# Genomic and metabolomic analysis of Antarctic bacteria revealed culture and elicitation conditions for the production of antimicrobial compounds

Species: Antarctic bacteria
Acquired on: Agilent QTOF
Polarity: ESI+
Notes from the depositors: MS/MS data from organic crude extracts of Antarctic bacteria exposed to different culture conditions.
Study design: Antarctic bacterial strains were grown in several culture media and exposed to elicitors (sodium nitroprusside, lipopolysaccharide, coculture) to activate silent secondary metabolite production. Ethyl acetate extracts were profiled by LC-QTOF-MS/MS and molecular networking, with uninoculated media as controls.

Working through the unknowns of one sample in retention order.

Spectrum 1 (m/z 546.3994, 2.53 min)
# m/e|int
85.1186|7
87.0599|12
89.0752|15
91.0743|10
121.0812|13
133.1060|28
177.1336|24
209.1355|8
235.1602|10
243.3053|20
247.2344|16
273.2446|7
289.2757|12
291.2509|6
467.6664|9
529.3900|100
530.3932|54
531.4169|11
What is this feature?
Ion formula probably C29H56NO8+. A better scan would help confirm this.

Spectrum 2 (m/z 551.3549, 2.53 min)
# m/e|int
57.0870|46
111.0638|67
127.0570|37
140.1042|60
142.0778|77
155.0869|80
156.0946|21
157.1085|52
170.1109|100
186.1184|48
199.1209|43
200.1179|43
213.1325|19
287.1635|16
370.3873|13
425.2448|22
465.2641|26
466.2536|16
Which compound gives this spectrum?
Ion formula probably C29H52NaO8+. This ion alone may not settle the call.

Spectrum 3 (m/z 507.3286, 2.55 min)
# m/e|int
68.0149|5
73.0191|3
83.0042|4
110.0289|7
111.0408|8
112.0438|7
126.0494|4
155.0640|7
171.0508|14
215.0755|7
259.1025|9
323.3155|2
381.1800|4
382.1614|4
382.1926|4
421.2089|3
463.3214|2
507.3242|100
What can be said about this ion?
Ion formula probably C27H48NaO7+. This ion alone may not settle the call.

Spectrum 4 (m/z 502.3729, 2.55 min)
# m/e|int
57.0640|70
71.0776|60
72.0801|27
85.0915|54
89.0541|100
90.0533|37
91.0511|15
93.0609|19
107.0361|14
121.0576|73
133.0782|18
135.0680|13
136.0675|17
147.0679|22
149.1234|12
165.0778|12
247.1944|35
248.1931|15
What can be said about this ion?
Ion formula probably C27H52NO7+. A better scan would help confirm this. Some main peaks are unassigned, so the spectrum may be mixed.

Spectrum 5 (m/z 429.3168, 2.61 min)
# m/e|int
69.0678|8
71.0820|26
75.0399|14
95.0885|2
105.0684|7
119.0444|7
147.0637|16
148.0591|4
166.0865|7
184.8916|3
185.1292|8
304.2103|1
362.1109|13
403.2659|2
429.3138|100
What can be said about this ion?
Ion formula probably C22H46NaO6+. This ion alone may not settle the call.

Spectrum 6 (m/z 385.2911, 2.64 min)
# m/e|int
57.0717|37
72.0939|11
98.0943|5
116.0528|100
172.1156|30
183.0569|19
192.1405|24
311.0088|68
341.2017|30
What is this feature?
The ion is C20H42NaO5+. This ion alone may not settle the call. Some main peaks are unassigned, so the spectrum may be mixed.

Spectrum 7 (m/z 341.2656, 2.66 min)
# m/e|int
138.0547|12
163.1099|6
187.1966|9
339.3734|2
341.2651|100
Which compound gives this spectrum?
The ion is C18H38NaO4+. This ion alone may not settle the call.

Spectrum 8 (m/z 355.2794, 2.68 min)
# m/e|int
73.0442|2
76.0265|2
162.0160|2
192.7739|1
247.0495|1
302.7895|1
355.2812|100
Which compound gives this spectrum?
Likely siloxane background ion. A better scan would help confirm this. Estimated probability 0.93.

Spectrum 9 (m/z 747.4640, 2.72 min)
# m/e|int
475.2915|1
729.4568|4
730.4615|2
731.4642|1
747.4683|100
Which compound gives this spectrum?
[M+Na]+ of C40H68O11, probably Nigericin, COC1CC(CC2CCC(C)C(C(C)C(=O)O)O2)OC2(OC(C)(C3CCC(C)(C4OC(C5OC(O)(CO)C(C)CC5C)CC4C)O3)CC2C)C1C. Estimated probability 0.72.
Possible structures for C40H68O11 [M+Na]+ (probability): Nigericin, COC1CC(CC2CCC(C)C(C(C)C(=O)O)O2)OC2(OC(C)(C3CCC(C)(C4OC(C5OC(O)(CO)C(C)CC5C)CC4C)O3)CC2C)C1C 72%; CC1CC(C)C(O)(CO)OC1C1CC(C)C(C2(C)CCC(C3(C)CC(C)C4(OC(CC5CCC(C)C(C(C)C(=O)O)O5)CC(CO)C4C)O3)O2)O1 3%; other 25%
Fragment ions: 475.2915 C24H43O9+; 729.4568 C40H66NaO10+ (loss of H2O); 747.4683 precursor

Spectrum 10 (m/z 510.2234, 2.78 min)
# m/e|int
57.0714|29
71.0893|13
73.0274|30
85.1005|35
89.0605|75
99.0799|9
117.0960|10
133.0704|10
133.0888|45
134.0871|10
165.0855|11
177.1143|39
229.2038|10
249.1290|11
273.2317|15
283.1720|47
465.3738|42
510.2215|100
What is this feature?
By mass alone: 89.0605 C4H9O2+, 85.1005 C6H13+, 73.0274 C3H5O2+.

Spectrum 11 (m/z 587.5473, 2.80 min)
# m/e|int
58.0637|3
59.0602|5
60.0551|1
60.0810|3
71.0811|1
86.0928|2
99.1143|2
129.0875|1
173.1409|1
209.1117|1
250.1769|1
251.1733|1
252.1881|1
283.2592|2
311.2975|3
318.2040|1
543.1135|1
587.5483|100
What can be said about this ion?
The ion is C36H72N2NaO2+. This ion alone may not settle the call.

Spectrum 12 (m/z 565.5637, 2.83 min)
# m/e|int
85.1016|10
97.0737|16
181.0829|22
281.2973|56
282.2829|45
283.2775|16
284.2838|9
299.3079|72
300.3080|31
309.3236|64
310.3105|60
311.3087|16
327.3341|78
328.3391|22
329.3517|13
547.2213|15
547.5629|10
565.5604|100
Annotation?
The ion is C36H73N2O2+. A better scan would help confirm this.

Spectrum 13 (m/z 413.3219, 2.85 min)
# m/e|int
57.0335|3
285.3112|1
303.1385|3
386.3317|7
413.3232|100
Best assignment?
The ion is C24H45O5+. A better scan would help confirm this.

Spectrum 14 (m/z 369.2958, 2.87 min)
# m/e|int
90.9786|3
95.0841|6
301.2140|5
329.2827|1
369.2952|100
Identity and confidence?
Likely siloxane background ion. A better scan would help confirm this. Estimated probability 0.91.

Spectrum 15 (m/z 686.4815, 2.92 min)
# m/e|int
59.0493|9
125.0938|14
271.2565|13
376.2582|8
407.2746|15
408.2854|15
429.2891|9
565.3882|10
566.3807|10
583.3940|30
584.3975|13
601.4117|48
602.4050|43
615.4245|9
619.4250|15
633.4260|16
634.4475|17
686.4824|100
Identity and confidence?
By mass alone: 59.0493 C3H7O+.

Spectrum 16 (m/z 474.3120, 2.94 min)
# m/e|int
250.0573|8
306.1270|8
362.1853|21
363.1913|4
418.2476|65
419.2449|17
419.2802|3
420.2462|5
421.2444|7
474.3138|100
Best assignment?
Ion formula probably C28H45NO3P+. Estimated probability 0.53.
Possible structures for C28H44NO3P [M+H]+ (probability): CC(C)(C)c1ccc(OP(N)(=O)Oc2ccc(C(C)(C)C)cc2C(C)(C)C)c(C(C)(C)C)c1 (in silico) 13%; other 87%
Fragment ions: 306.1270 C16H21NO3P+; 362.1853 C20H29NO3P+; 418.2476 C24H37NO3P+ (loss of C4H8); 474.3138 precursor

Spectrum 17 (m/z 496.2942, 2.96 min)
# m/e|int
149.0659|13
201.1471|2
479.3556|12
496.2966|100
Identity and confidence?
Ion formula probably C28H44NNaO3P+. This ion alone may not settle the call.

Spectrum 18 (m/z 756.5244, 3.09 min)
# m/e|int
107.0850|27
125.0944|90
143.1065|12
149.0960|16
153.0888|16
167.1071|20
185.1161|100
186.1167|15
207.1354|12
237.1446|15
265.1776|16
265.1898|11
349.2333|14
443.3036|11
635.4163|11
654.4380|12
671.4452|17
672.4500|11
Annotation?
Ion formula probably C41H74NO11+. Estimated probability 0.58.
Possible structures for C41H70O11 [M+NH4]+ (probability): COC1CC(CC2CCC(C)C(C(C)C(=O)O)O2)OC2(OC(C)(C3CCC(C)(C4OC(C5OC(CO)(OC)C(C)CC5C)CC4C)O3)CC2C)C1C 15%; 29-O-Methylabierixin, COC1CC(CC(O)CCC(C)C=C(C)C(=O)O)OC2(OC(C)(C3CCC(C)(C4OC(C5OC(CO)(OC)C(C)CC5C)CC4C)O3)CC2C)C1C 8%; COC1CC(CCC2CCC(C)C(C(C)C(=O)O)O2)OC2(OC(C)(C3CCC(C)(C4OC(C5OC(O)(CO)C(C)CC5C)CC4C)O3)CC2C)C1C 6%; COCC1CC(CC(O)CCC(C)C=C(C)C(=O)O)OC2(OC(C)(C3CCC(C)(C4OC(C5OC(O)(CO)C(C)CC5C)CC4C)O3)CC2C)C1C 3%; other 68%
Fragment ions: 107.0850 C8H11+; 125.0944 C8H13O+; 143.1065 C8H15O2+; 149.0960 C10H13O+; 167.1071 C10H15O2+; 185.1161 C10H17O3+; 207.1354 C13H19O2+; 265.1776 C16H25O3+; 349.2333 C21H33O4+; 654.4380 C39H60NO7+; 671.4452 C40H63O8+ (loss of CH11NO3); 672.4500 C39H62NO8+ (loss of C2H12O3)

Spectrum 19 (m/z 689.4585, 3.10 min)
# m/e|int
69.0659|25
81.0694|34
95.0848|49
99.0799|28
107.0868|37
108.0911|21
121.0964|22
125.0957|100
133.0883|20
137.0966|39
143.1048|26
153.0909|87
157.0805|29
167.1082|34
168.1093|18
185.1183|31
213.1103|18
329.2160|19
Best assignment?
Ion formula probably C40H65O9+. A better scan would help confirm this. Estimated probability 0.85.
Fragment ions: 81.0694 C6H9+; 95.0848 C7H11+; 99.0799 C6H11O+; 125.0957 C8H13O+; 137.0966 C9H13O+; 143.1048 C8H15O2+; 153.0909 C9H13O2+; 185.1183 C10H17O3+; 213.1103 C11H17O4+

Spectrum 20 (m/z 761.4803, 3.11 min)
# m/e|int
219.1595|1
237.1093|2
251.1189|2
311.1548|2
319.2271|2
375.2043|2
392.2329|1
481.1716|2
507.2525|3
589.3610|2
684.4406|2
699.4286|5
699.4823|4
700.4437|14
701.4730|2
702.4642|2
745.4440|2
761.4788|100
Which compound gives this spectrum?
[M+Na]+ of C41H70O11; a weak lead is COC1CC(CCC2CCC(C)C(C(C)C(=O)O)O2)OC2(OC(C)(C3CCC(C)(C4OC(C5OC(O)(CO)C(C)CC5C)CC4C)O3)CC2C)C1C or something close to it. This ion alone may not settle the call. Estimated probability 0.51.
Fragment ions: 219.1595 C11H23O4+; 319.2271 C20H31O3+; 589.3610 C30H53O11+; 699.4823 C40H68NaO8+ (loss of CH2O3); 745.4440 C40H66NaO11+ (loss of CH4); 761.4788 precursor

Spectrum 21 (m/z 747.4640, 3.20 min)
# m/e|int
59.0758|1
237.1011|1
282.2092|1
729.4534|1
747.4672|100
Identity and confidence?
The ion is C40H68NaO11+. A better scan would help confirm this.

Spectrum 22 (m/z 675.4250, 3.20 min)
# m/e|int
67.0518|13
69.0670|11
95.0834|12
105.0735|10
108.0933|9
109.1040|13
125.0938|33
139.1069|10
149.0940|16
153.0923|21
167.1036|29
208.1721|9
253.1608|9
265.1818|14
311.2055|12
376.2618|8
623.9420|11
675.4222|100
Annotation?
Ion formula probably C40H60NaO7+. A better scan would help confirm this.

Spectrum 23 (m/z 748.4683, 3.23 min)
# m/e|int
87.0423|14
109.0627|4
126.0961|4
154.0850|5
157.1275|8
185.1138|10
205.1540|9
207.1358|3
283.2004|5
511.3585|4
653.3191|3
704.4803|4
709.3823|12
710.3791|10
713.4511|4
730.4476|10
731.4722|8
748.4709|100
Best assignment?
Precursor loses CO2 to 704.4803. By mass alone: 87.0423 C4H7O2+.

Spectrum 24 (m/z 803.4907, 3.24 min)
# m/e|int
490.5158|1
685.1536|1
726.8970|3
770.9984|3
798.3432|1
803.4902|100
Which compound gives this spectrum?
Ion formula probably C43H72NaO12+. This ion alone may not settle the call.

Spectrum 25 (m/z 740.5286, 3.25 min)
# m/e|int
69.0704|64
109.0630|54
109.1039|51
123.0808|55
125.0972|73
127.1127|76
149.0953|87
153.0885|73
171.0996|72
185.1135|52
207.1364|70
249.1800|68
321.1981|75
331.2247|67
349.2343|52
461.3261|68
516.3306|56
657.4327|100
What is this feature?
Ion formula probably C41H74NO10+. Estimated probability 0.58.
Fragment ions: 69.0704 C5H9+; 109.0630 C7H9O+; 123.0808 C8H11O+; 125.0972 C8H13O+; 127.1127 C8H15O+; 149.0953 C10H13O+; 171.0996 C9H15O3+; 207.1364 C13H19O2+; 331.2247 C21H31O3+; 349.2343 C21H33O4+; 461.3261 C28H45O5+
